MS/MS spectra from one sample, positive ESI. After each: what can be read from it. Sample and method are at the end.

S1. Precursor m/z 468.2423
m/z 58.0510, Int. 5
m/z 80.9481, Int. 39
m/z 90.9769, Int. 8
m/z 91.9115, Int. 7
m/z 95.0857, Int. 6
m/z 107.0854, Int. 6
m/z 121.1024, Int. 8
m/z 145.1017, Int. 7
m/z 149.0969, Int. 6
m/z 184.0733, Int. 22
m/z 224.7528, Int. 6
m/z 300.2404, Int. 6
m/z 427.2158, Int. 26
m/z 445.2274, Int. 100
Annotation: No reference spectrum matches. Formula: undetermined. By mass alone: 149.0969 C10H13O+, 145.1017 C11H13+, 107.0854 C8H11+, 95.0857 C7H11+. RT 333 s.

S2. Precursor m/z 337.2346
m/z 95.0856, Int. 7 "C7H11+"
m/z 107.0858, Int. 3 "C8H11+"
m/z 109.1010, Int. 4 "C8H13+"
m/z 121.1014, Int. 3 "C9H13+"
m/z 133.1012, Int. 4 "C10H13+"
m/z 145.1015, Int. 3 "C11H13+ loss of C9H20O4"
m/z 157.1020, Int. 4 "C12H13+ loss of C8H20O4"
m/z 159.1172, Int. 8 "C12H15+ loss of C8H18O4"
m/z 209.1330, Int. 10
m/z 213.1638, Int. 7
m/z 225.1642, Int. 3 "C17H21+ loss of C3H12O4"
m/z 227.1794, Int. 6 "C17H23+ loss of C3H10O4"
m/z 319.2430, Int. 14
m/z 337.2393, Int. 100 "C20H33O4+ precursor"
Annotation: Best ion formula, uncertain: C20H33O4+. Estimated probability 0.71. RT 333 s.

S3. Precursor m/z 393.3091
m/z 91.9111, Int. 5
m/z 95.0852, Int. 5 "C7H11+"
m/z 107.0855, Int. 5 "C8H11+"
m/z 126.0529, Int. 48 "C4H9NNaO2+"
m/z 147.1174, Int. 4 "C11H15+"
m/z 179.0340, Int. 10
m/z 197.0451, Int. 5
m/z 210.1375, Int. 6
m/z 268.2635, Int. 20 "C17H34NO+ loss of C4H8NNaO2"
m/z 290.2448, Int. 37 "C17H33NNaO+ loss of C4H9NO2"
m/z 299.0913, Int. 21
m/z 335.3030, Int. 53 "C19H40N2NaO+ loss of C2H2O2"
m/z 356.2651, Int. 5
m/z 393.3110, Int. 100 "C21H42N2NaO3+ precursor"
Annotation: Likely Myristamidopropyl betaine, CCCCCCCCCCCCCC(=O)NCCC[N+](C)(C)CC(=O)[O-] or a close isomer (C21H42N2O3, [M+Na]+). Estimated probability 0.71. RT 333 s.
Possible structures for C21H42N2O3 [M+Na]+ (probability): 0.71 Myristamidopropyl betaine, CCCCCCCCCCCCCC(=O)NCCC[N+](C)(C)CC(=O)[O-]; 0.29 none of these

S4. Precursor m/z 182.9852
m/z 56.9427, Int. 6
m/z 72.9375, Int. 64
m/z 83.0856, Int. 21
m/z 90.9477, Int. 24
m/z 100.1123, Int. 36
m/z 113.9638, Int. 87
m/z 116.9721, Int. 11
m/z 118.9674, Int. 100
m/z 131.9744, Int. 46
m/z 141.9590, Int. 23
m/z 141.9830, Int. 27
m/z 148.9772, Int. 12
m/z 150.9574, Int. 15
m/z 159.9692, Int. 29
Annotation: Reads as inorganic or metal-containing ion. Estimated probability 0.80. RT 335 s.

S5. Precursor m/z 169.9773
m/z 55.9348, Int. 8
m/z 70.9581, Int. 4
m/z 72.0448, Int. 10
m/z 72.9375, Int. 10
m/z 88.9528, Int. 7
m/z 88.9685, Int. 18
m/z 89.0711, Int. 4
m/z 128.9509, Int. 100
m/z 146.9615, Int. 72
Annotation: Reads as inorganic or metal-containing ion. Estimated probability 0.80. RT 336 s.

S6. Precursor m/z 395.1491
m/z 97.1013, Int. 5 "C7H13+"
m/z 107.0492, Int. 100 "C7H7O+"
m/z 108.0525, Int. 5
m/z 109.1012, Int. 6 "C8H13+"
m/z 147.1168, Int. 5 "C11H15+"
m/z 149.0600, Int. 5 "C9H9O2+"
m/z 153.0548, Int. 37 "C8H9O3+"
m/z 177.0549, Int. 7 "C10H9O3+"
m/z 183.0659, Int. 15 "C9H11O4+"
m/z 195.0651, Int. 64 "C10H11O4+"
m/z 207.0658, Int. 7 "C11H11O4+ loss of C12H12O2"
m/z 225.1639, Int. 5
m/z 289.1071, Int. 21 "C16H17O5+ loss of C7H6O"
m/z 301.1074, Int. 49 "C17H17O5+ loss of C6H6O"
Annotation: [M+H]+ of C23H22O6; best candidate, uncertain: COc1cc(O)c(Cc2ccccc2O)c(O)c1C(=O)CCc1ccc(O)cc1. Estimated probability 0.58. RT 338 s.
Possible structures for C23H22O6 [M+H]+ (probability): 0.58 COc1cc(O)c(Cc2ccccc2O)c(O)c1C(=O)CCc1ccc(O)cc1; 0.42 none of these

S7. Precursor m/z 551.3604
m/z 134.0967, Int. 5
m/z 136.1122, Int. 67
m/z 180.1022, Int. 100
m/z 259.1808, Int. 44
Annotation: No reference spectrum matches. Formula: undetermined. By mass alone: 136.1122 C9H14N+, 134.0967 C9H12N+. RT 340 s.

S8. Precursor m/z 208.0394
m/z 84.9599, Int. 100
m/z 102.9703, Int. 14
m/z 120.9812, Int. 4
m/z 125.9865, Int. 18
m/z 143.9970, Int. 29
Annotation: Reads as calcium adduct ion (CaC7H10N3O2+). Estimated probability 0.80. RT 341 s.

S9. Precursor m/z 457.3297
m/z 93.0700, Int. 4 "C7H9+"
m/z 95.0859, Int. 8 "C7H11+"
m/z 105.0702, Int. 5 "C8H9+"
m/z 109.1014, Int. 17 "C8H13+"
m/z 123.1173, Int. 5 "C9H15+"
m/z 135.1174, Int. 6 "C10H15+"
m/z 145.1012, Int. 6 "C11H13+"
m/z 149.0964, Int. 17 "C10H13O+"
m/z 159.1176, Int. 6 "C12H15+"
m/z 305.1738, Int. 5
m/z 310.8196, Int. 4
m/z 355.4005, Int. 4
m/z 415.2803, Int. 6
m/z 457.3312, Int. 100 "C29H45O4+ precursor"
Annotation: Best ion formula, uncertain: C29H45O4+. This scan alone may not settle the call. Estimated probability 0.77. RT 342 s.

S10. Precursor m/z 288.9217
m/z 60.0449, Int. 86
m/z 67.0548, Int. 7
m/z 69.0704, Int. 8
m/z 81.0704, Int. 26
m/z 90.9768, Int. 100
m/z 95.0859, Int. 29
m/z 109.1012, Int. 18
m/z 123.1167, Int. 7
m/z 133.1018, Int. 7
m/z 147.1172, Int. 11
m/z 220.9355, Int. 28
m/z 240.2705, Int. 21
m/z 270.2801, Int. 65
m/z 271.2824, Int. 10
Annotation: Reads as inorganic or metal-containing ion. This scan alone may not settle the call. Estimated probability 0.78. RT 343 s.

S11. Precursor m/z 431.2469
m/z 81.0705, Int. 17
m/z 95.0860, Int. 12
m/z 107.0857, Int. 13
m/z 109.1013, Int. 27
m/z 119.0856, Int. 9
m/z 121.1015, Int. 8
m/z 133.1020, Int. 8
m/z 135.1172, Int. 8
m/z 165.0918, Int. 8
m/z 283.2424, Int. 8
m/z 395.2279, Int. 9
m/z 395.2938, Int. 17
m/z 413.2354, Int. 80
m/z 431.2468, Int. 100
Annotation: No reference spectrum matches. Formula candidates: C25H36ClN2O2+, score 0.21. By mass alone: 165.0918 C10H13O2+, 135.1172 C10H15+, 133.1020 C10H13+, 121.1015 C9H13+, 119.0856 C9H11+, 109.1013 C8H13+, 107.0857 C8H11+, 95.0860 C7H11+, 81.0705 C6H9+. RT 344 s.

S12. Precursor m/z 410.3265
m/z 81.0702, Int. 8 "C6H9+"
m/z 95.0856, Int. 10 "C7H11+"
m/z 109.1013, Int. 8 "C8H13+"
m/z 121.1014, Int. 8 "C9H13+"
m/z 135.1170, Int. 9 "C10H15+"
m/z 147.1170, Int. 8 "C11H15+"
m/z 149.0965, Int. 7 "C10H13O+"
m/z 161.1328, Int. 8 "C12H17+"
m/z 215.1800, Int. 11 "C16H23+ loss of C8H21NO4"
m/z 338.2560, Int. 10
m/z 339.2678, Int. 13 "C24H35O+ loss of H9NO3"
m/z 356.2672, Int. 20
m/z 357.2791, Int. 100 "C24H37O2+ loss of 2 H2O + NH3"
m/z 358.2826, Int. 14
Annotation: Likely Deoxycholic acid, CC(CCC(=O)O)C1CCC2C3CCC4CC(O)CCC4(C)C3CC(O)C12C or a close isomer (C24H40O4, [M+NH4]+). Estimated probability 0.84. RT 345 s.
Possible structures for C24H40O4 [M+NH4]+ (probability): 0.35 Deoxycholic acid, CC(CCC(=O)O)C1CCC2C3CCC4CC(O)CCC4(C)C3CC(O)C12C; 0.08 Hyodeoxycholic acid, CC(CCC(=O)O)C1CCC2C3CC(O)C4CC(O)CCC4(C)C3CCC12C; 0.08 ChenoDeoxyCholic acid, CC(CCC(=O)O)C1CCC2C3C(O)CC4CC(O)CCC4(C)C3CCC12C; 0.04 CC(CCC(=O)O)C1CCC2C3CCC4CC(O)CCC4(C)C3C(O)CC12C; 0.04 11beta,12beta-Dihydroxy-5beta-cholan-24-oic Acid, CC(CCC(=O)O)C1CCC2C3CCC4CCCCC4(C)C3C(O)C(O)C12C; 0.41 none of these

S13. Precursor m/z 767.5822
m/z 81.0701, Int. 8 "C6H9+"
m/z 135.1168, Int. 9 "C10H15+"
m/z 147.1176, Int. 6 "C11H15+"
m/z 161.1331, Int. 7 "C12H17+"
m/z 195.1384, Int. 5 "C12H19O2+"
m/z 215.1805, Int. 6 "C16H23+"
m/z 221.1550, Int. 5
m/z 243.2117, Int. 5 "C18H27+"
m/z 247.1707, Int. 6 "C16H23O2+"
m/z 275.2024, Int. 5
m/z 321.2588, Int. 6 "C24H33+"
m/z 339.2693, Int. 14 "C24H35O+"
m/z 357.2794, Int. 100 "C24H37O2+"
m/z 358.2819, Int. 14
Annotation: [M+H]+ of C48H78O7; a weak lead is CC(CCC(=O)OC1CCC2(C)C(CCC3C2CC(O)C2(C)C(C(C)CCC(=O)O)CCC32)C1)C1CCC2C3CCC4CC(O)CCC4(C)C3CC(O)C12C or something close to it. Estimated probability 0.51. RT 347 s.

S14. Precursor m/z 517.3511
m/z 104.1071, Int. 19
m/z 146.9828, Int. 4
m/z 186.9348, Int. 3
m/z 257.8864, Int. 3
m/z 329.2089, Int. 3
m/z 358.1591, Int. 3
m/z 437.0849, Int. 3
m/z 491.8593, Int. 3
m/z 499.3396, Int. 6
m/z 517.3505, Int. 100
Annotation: Best ion formula, uncertain: C29H50NaO6+. This scan alone may not settle the call. RT 347 s.

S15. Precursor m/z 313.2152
m/z 81.0701, Int. 7 "C6H9+"
m/z 93.0702, Int. 4 "C7H9+"
m/z 95.0859, Int. 8 "C7H11+"
m/z 119.0859, Int. 31 "C9H11+ loss of C12H18O2"
m/z 133.1015, Int. 8 "C10H13+ loss of C11H16O2"
m/z 145.1014, Int. 9 "C11H13+ loss of C10H16O2"
m/z 157.1016, Int. 13 "C12H13+ loss of C9H16O2"
m/z 159.1174, Int. 7 "C12H15+ loss of C9H14O2"
m/z 171.1171, Int. 35 "C13H15+ loss of C8H14O2"
m/z 185.0964, Int. 21 "C13H13O+ loss of C8H16O"
m/z 185.1330, Int. 9 "C14H17+ loss of C7H12O2"
m/z 211.1125, Int. 4 "C15H15O+ loss of C6H14O"
m/z 267.1752, Int. 9 "C19H23O+ loss of C2H6O"
m/z 313.2164, Int. 100 "C21H29O2+ precursor"
Annotation: Best ion formula, uncertain: C21H29O2+. Estimated probability 0.81. RT 348 s.

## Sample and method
Organism or sample type: Rattus norvegicus
MS platform: Q Exactive
Preparation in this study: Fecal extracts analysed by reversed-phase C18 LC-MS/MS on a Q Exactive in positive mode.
Sample metadata: material: feces; treatment: control diet; setting: chronic disruption of rhythms
Dataset: ONR Primary - Rat - fecal
MassIVE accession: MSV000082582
